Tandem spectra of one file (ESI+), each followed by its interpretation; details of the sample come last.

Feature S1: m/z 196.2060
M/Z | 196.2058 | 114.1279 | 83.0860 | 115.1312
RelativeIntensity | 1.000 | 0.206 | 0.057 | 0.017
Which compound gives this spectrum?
Likely N,N-Dicyclohexylmethylamine, CN(C1CCCCC1)C1CCCCC1 (C13H25N, [M+H]+). Likely class: Organonitrogen compounds. Estimated probability 0.88. Elutes at 2.9 min.
Assigned peaks: 83.0860: C6H11+ (*C1CCCCC1); 114.1279: C7H16N+ (*N(C)C1CCCCC1); 196.2058: precursor
Possible structures for C13H25N [M+H]+ (probability): N,N-Dicyclohexylmethylamine, CN(C1CCCCC1)C1CCCCC1 (88%); N-hept-6-enylcyclohexanamine, C=CCCCCCNC1CCCCC1 (5%); none of these (7%)

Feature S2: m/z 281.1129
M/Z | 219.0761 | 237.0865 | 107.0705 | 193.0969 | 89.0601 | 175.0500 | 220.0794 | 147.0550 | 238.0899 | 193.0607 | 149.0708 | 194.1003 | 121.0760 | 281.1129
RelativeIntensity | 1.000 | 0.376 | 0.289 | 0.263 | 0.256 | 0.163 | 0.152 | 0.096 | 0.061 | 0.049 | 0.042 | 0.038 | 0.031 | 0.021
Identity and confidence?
Tentative composition C13H17N2O5+. This scan alone may not settle the call. Estimated probability 0.57. Elutes at 2.9 min.
Assigned peaks: 89.0601: C4H9O2+; 107.0705: C4H11O3+; 147.0550: C8H7N2O+; 149.0708: C8H9N2O+; 175.0500: C9H7N2O2+; 193.0607: C9H9N2O3+ loss of C4H8O2; 193.0969: C10H13N2O2+ loss of C3H4O3; 219.0761: C11H11N2O3+ loss of C2H6O2; 237.0865: C11H13N2O4+ loss of C2H4O; 281.1129: precursor
Possible structures for C13H18N2O6 [M+H-H2O]+ (probability): Cc1ccc(NC(=O)OCCO)cc1NC(=O)OCCO (18%); none of these (82%)

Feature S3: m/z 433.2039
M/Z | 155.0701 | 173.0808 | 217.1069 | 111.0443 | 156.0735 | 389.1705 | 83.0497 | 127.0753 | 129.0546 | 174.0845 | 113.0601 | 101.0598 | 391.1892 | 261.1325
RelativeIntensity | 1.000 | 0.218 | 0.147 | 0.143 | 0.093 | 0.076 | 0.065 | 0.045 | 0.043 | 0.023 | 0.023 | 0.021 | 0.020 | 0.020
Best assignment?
Tentatively 1,4,7,14,17,20-hexaoxacyclohexacosane-8,13,21,26-tetrone, O=C1CCCCC(=O)OCCOCCOC(=O)CCCCC(=O)OCCOCCO1 (C20H32O10, [M+H]+). Likely class: Carboxylic acids and derivatives. Estimated probability 0.66. Elutes at 3.0 min.
Assigned peaks: 83.0497: C5H7O+; 111.0443: C6H7O2+; 127.0753: C7H11O2+; 129.0546: C6H9O3+; 173.0808: C8H13O4+; 217.1069: C10H17O5+
Possible structures for C20H32O10 [M+H]+ (probability): 1,4,7,14,17,20-hexaoxacyclohexacosane-8,13,21,26-tetrone, O=C1CCCCC(=O)OCCOCCOC(=O)CCCCC(=O)OCCOCCO1 (66%); none of these (34%)

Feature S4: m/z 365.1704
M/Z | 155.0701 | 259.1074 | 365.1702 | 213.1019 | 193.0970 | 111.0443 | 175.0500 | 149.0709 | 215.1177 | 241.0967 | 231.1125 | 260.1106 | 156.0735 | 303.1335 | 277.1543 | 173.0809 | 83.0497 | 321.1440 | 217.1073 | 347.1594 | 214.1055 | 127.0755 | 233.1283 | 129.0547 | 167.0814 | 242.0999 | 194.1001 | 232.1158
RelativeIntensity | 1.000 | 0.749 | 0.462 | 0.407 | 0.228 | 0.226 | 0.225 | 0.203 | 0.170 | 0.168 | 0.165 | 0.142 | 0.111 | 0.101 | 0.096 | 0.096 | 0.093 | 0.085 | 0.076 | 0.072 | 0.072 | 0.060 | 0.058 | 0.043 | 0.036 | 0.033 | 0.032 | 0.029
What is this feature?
Likely formula C18H24N2O6 ([M+H]+, ion C18H25N2O6+). Estimated probability 0.89. Elutes at 3.0 min.
Assigned peaks: 83.0497: C5H7O+; 111.0443: C6H7O2+; 127.0755: C7H11O2+; 129.0547: C6H9O3+; 149.0709: C8H9N2O+; 173.0809: C8H13O4+; 175.0500: C9H7N2O2+; 193.0970: C10H13N2O2+; 213.1019: C13H13N2O+; 215.1177: C13H15N2O+; 217.1073: C10H17O5+; 231.1125: C13H15N2O2+; 233.1283: C13H17N2O2+; 259.1074: C14H15N2O3+; 277.1543: C15H21N2O3+ loss of C3H4O3; 303.1335: C16H19N2O4+ loss of C2H6O2; 321.1440: C16H21N2O5+ loss of C2H4O; 347.1594: C18H23N2O5+ loss of H2O; 365.1702: precursor

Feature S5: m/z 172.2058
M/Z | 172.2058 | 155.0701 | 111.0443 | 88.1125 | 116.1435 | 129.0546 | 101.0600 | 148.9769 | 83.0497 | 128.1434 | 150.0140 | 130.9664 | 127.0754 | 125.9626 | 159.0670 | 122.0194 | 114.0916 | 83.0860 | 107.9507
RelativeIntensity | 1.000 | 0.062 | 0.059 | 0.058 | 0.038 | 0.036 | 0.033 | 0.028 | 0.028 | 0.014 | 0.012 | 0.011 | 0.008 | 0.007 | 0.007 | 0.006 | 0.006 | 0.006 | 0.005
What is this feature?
Precursor loses C4H8 to 116.1435. Fragments with one fitting formula: 128.1434 C8H18N+, 116.1435 C7H18N+, 88.1125 C5H14N+. Elutes at 3.0 min.

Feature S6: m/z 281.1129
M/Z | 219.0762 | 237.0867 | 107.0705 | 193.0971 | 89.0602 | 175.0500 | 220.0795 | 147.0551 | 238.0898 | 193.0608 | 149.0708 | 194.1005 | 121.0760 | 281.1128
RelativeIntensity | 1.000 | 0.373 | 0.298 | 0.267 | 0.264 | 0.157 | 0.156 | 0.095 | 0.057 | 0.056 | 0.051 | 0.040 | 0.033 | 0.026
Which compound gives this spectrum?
Tentative composition C13H17N2O5+. This scan alone may not settle the call. Estimated probability 0.71. Elutes at 3.0 min.
Assigned peaks: 89.0602: C4H9O2+; 107.0705: C4H11O3+; 147.0551: C8H7N2O+; 149.0708: C8H9N2O+; 175.0500: C9H7N2O2+; 193.0608: C9H9N2O3+ loss of C4H8O2; 193.0971: C10H13N2O2+ loss of C3H4O3; 219.0762: C11H11N2O3+ loss of C2H6O2; 237.0867: C11H13N2O4+ loss of C2H4O; 281.1128: precursor
Possible structures for C13H18N2O6 [M+H-H2O]+ (probability): Cc1ccc(NC(=O)OCCO)cc1NC(=O)OCCO (21%); none of these (79%)

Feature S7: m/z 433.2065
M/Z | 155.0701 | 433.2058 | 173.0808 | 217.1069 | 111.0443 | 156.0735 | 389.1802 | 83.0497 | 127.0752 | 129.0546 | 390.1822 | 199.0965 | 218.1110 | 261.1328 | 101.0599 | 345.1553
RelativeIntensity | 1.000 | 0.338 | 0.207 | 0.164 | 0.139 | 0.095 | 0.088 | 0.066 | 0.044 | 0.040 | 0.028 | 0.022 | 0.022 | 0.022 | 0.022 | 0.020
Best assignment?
Tentatively 1,4,7,14,17,20-hexaoxacyclohexacosane-8,13,21,26-tetrone, O=C1CCCCC(=O)OCCOCCOC(=O)CCCCC(=O)OCCOCCO1 (C20H32O10, [M+H]+). Likely class: Carboxylic acids and derivatives. Estimated probability 0.67. Elutes at 3.0 min.
Assigned peaks: 83.0497: C5H7O+; 111.0443: C6H7O2+; 127.0752: C7H11O2+; 173.0808: C8H13O4+; 217.1069: C10H17O5+; 389.1802: C18H29O9+ loss of C2H4O; 433.2058: precursor
Possible structures for C20H32O10 [M+H]+ (probability): 1,4,7,14,17,20-hexaoxacyclohexacosane-8,13,21,26-tetrone, O=C1CCCCC(=O)OCCOCCOC(=O)CCCCC(=O)OCCOCCO1 (67%); none of these (33%)

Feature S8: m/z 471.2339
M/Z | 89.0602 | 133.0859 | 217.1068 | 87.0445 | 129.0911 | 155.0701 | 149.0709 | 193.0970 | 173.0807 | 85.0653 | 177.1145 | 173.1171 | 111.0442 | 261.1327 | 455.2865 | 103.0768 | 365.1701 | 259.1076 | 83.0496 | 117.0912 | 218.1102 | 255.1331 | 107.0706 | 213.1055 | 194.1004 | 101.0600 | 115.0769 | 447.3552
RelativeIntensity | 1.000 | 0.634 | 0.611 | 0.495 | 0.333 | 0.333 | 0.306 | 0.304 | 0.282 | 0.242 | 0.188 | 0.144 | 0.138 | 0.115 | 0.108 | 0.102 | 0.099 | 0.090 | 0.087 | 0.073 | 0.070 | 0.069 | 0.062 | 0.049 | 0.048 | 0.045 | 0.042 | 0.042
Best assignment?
Likely formula C22H34N2O9 ([M+H]+, ion C22H35N2O9+). This scan alone may not settle the call. Estimated probability 0.88. Elutes at 3.1 min.
Assigned peaks: 83.0496: C5H7O+; 85.0653: C5H9O+; 87.0445: C4H7O2+; 89.0602: C4H9O2+; 101.0600: C5H9O2+; 103.0768: C5H11O2+; 107.0706: C4H11O3+; 111.0442: C6H7O2+; 115.0769: C6H11O2+; 117.0912: C6H13O2+; 129.0911: C7H13O2+; 133.0859: C6H13O3+; 149.0709: C8H9N2O+; 173.0807: C8H13O4+; 173.1171: C9H17O3+; 193.0970: C10H13N2O2+; 217.1068: C10H17O5+; 255.1331: C12H19N2O4+; 259.1076: C14H15N2O3+; 261.1327: C12H21O6+; 365.1701: C18H25N2O6+

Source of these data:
Species: Homo sapiens
Acquired on: Q Exactive
Study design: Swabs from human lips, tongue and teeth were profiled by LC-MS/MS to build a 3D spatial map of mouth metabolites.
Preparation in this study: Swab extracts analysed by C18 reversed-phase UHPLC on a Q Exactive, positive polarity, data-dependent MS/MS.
Material: mouth swab
Method: C18 RP-UHPLC, Q Exactive, positive mode
Project: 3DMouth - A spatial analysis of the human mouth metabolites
Keywords: Human, Swab, Mouth, Teeth
MassIVE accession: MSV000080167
